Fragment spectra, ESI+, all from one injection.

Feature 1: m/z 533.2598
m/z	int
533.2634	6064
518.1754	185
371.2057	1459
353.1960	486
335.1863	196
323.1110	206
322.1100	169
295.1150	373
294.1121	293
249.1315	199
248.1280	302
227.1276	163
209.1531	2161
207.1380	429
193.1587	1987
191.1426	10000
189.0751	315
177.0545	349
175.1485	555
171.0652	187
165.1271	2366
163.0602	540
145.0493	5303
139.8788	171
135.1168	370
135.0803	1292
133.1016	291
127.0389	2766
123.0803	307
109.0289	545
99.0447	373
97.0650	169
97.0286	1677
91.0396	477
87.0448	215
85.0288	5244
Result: Precursor loses C6H10O5 to 371.2057, C12H20O10 to 209.1531. Candidate ion formulas, none certain: C25H41O12+ 0.72. The first would be C25H40O12 as [M+H]+. If C25H41O12+: fragment formulas: 371.2057 C19H31O7+, 353.1960 C19H29O6+, 209.1531 C13H21O2+, 207.1380 C13H19O2+, 193.1587 C13H21O+, 191.1426 C13H19O+, 175.1485 C13H19+, 165.1271 C11H17O+, 163.0602 C6H11O5+, 145.0493 C6H9O4+, 135.0803 C9H11O+, 127.0389 C6H7O3+, 109.0289 C6H5O2+, 97.0286 C5H5O2+, 91.0396 C3H7O3+, 85.0288 C4H5O2+. Observed at 320 s.

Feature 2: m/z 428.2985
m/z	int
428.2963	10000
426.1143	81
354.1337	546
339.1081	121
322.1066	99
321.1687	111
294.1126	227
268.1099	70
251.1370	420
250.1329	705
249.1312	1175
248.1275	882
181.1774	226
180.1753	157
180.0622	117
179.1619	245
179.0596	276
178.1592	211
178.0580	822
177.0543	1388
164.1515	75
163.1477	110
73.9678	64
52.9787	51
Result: Ion formula C26H39N2O3+; adduct and structure open. What was isolated is the M+1 isotope of that ion. Observed at 324 s.

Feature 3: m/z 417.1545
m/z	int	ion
417.1534	4375	C22H25O8+ precursor
399.1432	429	C22H23O7+ loss of H2O
387.1432	2319	C21H23O7+ loss of CH2O
235.0966	738	C13H15O4+ loss of C9H10O4
233.0805	2274	C13H13O4+ loss of C9H12O4
207.0631	391
205.0856	789	C12H13O3+
191.0701	1548	C11H11O3+
183.0645	399
181.0492	6333	C9H9O4+
179.0700	363
177.0542	766
173.0596	1515	C11H9O2+
167.0699	10000	C9H11O3+
154.1679	497
117.9660	420
107.0497	385
Result: Tentatively Ciwujiatone, COc1cc(C(=O)C2COC(c3cc(OC)c(O)c(OC)c3)C2CO)cc(OC)c1O (C22H26O9, [M+H-H2O]+). (p = 0.59). Observed at 325 s.
Structure candidates for C22H26O9 [M+H-H2O]+, most likely first: Ciwujiatone, COc1cc(C(=O)C2COC(c3cc(OC)c(O)c(OC)c3)C2CO)cc(OC)c1O (59%); COc1cc(C2OCC3C2COC3(O)c2cc(OC)c(O)c(OC)c2)cc(OC)c1O (in silico) (3%); none of these (38%)

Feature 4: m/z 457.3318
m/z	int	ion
439.3162	376
425.2782	1273
397.1573	284
337.7371	410
337.7056	408
305.2464	411	C20H33O2+ loss of C9H12O2
293.2445	409
267.1375	612
248.1274	811
224.1861	272
209.0966	261
205.1217	681	C13H17O2+
181.0741	315
177.0541	2372
165.0907	10000	C10H13O2+
163.1477	289
145.0286	283
127.1115	1097	C8H15O+
121.1009	343
109.1012	1031	C8H13+
107.0491	349
95.0857	533	C7H11+
81.0703	469	C6H9+
Result: Tentative composition C29H45O4+. (p = 0.53). Observed at 326 s.

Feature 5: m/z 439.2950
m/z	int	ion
439.2946	10000	C27H39N2O3+ precursor
411.2639	248	C25H35N2O3+ loss of C2H4
410.2556	513	C25H34N2O3+•
409.2481	124	C25H33N2O3+ loss of C2H6
398.1949	179
395.2314	421	C24H31N2O3+ loss of C3H8
381.2153	319
353.1382	399
283.8266	51
248.1275	1228	C14H18NO3+ loss of C13H21N
192.1744	331	C13H22N+
190.1591	111	C13H20N+
177.0542	1455
175.1484	240	C13H19+
165.0907	67	C10H13O2+
162.1279	117	C11H16N+
145.0284	67	C9H5O2+
119.0858	63	C9H11+
109.1015	64	C8H13+
95.0860	57
69.8970	56
Result: Tentative composition C27H39N2O3+. (p = 0.61). Observed at 329 s.

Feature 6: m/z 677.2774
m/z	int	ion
677.2783	10000	C32H46NaO14+ precursor
573.1929	6440	C27H34NaO12+ loss of C5H12O2
535.0731	770
337.7880	753
214.1699	726
177.0544	1047
144.0538	637
132.0471	623
54.0386	534
Result: Tentative composition C32H46NaO14+. (p = 0.73). Observed at 330 s.

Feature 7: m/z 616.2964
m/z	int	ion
590.4044	878
400.3418	742
383.1858	790
287.1637	1931	C18H23O3+
277.0685	885
259.1694	1354	C17H23O2+
223.0612	766
221.0809	2032	C12H13O4+
205.0494	1000	C11H9O4+
195.0645	790	C10H11O4+
191.9030	554
181.0493	10000	C9H9O4+
177.0542	1047
163.0388	1864	C9H7O3+
153.0540	1602	C8H9O3+
150.0764	953	C5H12NO4+
137.1324	3218	C10H17+
133.0493	2952	C5H9O4+
127.0386	674	C6H7O3+
123.1164	815	C9H15+
115.0393	4763	C5H7O3+
109.1012	750	C8H13+
97.0288	2213	C5H5O2+
87.0444	1851	C4H7O2+
85.0287	1377	C4H5O2+
83.8943	563
81.0703	1099	C6H9+
69.0340	1736	C4H5O+
Result: Tentative composition C29H46NO13+. (p = 0.63). Observed at 339 s.

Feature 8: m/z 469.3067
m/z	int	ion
469.3051	10000	C28H41N2O4+ precursor
451.2920	62
411.2629	133
395.2321	125
379.3448	54
373.2491	307	C22H33N2O3+ loss of C6H8O
369.2169	134
291.1704	177	C16H23N2O3+ loss of C12H18O
248.1276	3967	C14H18NO3+
222.1847	740	C14H24NO+
221.0607	57
205.1567	69
177.0543	2360
148.1116	127
145.0279	108
122.0966	91
72.0813	60
Result: Tentative composition C28H41N2O4+. A better scan would help confirm this. (p = 0.51). Observed at 343 s.

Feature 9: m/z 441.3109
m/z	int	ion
441.3103	10000	C27H41N2O3+ precursor
425.2577	95
423.3235	142
385.2479	110	C23H33N2O3+ loss of C4H8
337.7352	153
337.7005	158
265.1543	240	C14H21N2O3+ loss of C13H20
248.1275	1418	C14H18NO3+ loss of C13H23N
194.1904	424	C13H24N+
192.1749	91
177.1634	192	C13H21+
177.0543	2382
145.0284	198	C9H5O2+
137.1322	75
121.1006	101	C9H13+
109.1011	71
95.0858	114	C7H11+
54.9267	71
Result: Tentative composition C27H41N2O3+. (p = 0.61). Observed at 344 s.

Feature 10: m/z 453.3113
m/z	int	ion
453.3101	10000	C28H41N2O3+ precursor
425.2790	130	C26H37N2O3+ loss of C2H4
424.2712	327	C26H36N2O3+•
423.2627	60	C26H35N2O3+ loss of C2H6
409.2480	154	C25H33N2O3+ loss of C3H8
381.2163	873	C23H29N2O3+ loss of C5H12
341.1848	60	C20H25N2O3+ loss of C8H16
277.2633	71	C18H33N2+ loss of C10H8O3
248.1276	1170	C14H18NO3+
206.1900	211	C14H24N+
189.1633	77	C14H21+
177.0543	1272
176.1433	77	C12H18N+
145.0280	61	C9H5O2+
Result: Tentative composition C28H41N2O3+. A better scan would help confirm this. (p = 0.74). Observed at 347 s.

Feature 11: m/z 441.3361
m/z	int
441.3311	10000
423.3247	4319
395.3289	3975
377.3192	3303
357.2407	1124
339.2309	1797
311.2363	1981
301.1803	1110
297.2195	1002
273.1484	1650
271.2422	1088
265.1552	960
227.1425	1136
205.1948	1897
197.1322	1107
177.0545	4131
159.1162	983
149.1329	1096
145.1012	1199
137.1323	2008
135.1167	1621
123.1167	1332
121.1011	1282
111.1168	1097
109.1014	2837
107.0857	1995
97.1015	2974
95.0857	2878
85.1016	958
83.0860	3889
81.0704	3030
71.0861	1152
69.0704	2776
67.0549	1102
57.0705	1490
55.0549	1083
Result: Precursor loses H2O to 423.3247, CH2O2 + H2O to 377.3192. Small ions: 159.1162 C12H15+, 149.1329 C11H17+, 145.1012 C11H13+, 137.1323 C10H17+, 135.1167 C10H15+, 123.1167 C9H15+, 121.1011 C9H13+, 111.1168 C8H15+, 109.1014 C8H13+, 107.0857 C8H11+, 97.1015 C7H13+, 95.0857 C7H11+, 85.1016 C6H13+, 83.0860 C6H11+, 81.0704 C6H9+. Observed at 348 s.

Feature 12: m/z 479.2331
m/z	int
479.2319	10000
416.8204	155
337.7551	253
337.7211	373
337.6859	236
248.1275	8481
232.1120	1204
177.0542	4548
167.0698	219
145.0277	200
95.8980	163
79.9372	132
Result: Candidate ion formulas, none certain: C31H31N2O3+ 0.27. Observed at 351 s.

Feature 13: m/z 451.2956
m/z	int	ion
451.2945	10000	C28H39N2O3+ precursor
337.7725	51
337.7376	105
337.7031	81
277.1535	97
248.1275	3770	C14H18NO3+
204.1742	1150	C14H22N+
177.0542	1680
145.0282	112
72.0814	51
Result: Tentative composition C28H39N2O3+. (p = 0.65). Observed at 352 s.

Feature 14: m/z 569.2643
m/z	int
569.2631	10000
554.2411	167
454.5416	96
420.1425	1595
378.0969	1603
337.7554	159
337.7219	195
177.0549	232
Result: Candidate ion formulas, none certain: C34H37N2O6+ 0.37. Observed at 353 s.

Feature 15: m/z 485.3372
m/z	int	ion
485.3369	10000	C29H45N2O4+ precursor
455.3251	1493	C28H43N2O3+ loss of CH2O
453.3102	3538	C28H41N2O3+ loss of CH4O
399.2635	180	C24H35N2O3+ loss of C5H10O
381.2155	792
373.8015	114
337.6584	247
248.1275	1891	C14H18NO3+
238.2157	175	C15H28NO+
208.2053	182	C14H26N+
206.1894	210	C14H24N+
177.0543	1776
176.9041	112
160.0396	104
151.9600	114
107.8648	143
62.9625	130
Result: Tentative composition C29H45N2O4+. (p = 0.80). Observed at 356 s.

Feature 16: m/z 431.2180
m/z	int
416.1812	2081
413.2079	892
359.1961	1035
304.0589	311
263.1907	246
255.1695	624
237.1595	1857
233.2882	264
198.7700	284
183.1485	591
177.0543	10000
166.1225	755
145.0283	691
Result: Candidate ion formulas, none certain: C23H31N2O6+ 0.64. The first would be C23H30N2O6 as [M+H]+. If C23H31N2O6+: fragment formulas: 413.2079 C23H29N2O5+, 359.1961 C20H27N2O4+, 255.1695 C13H23N2O3+, 237.1595 C13H21N2O2+, 183.1485 C10H19N2O+, 166.1225 C10H16NO+, 145.0283 C9H5O2+. Observed at 359 s.

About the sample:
Organism or sample type: Nandina domestica
MS platform: Orbitrap Fusion
Material: stem
Setting: botanical garden, adult live plants
Study: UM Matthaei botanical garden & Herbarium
Tags: Plant peptides
Accession: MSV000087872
